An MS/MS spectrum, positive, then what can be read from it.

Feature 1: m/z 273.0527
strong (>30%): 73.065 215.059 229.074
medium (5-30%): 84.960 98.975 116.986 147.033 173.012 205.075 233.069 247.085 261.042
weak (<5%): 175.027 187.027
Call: Reads as metal adduct ion. Estimated probability 0.51. Retention time: 9.1 min.

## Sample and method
Organism: Mus musculus
MS platform: Q Exactive HF
Material: pancreatic islets
Title: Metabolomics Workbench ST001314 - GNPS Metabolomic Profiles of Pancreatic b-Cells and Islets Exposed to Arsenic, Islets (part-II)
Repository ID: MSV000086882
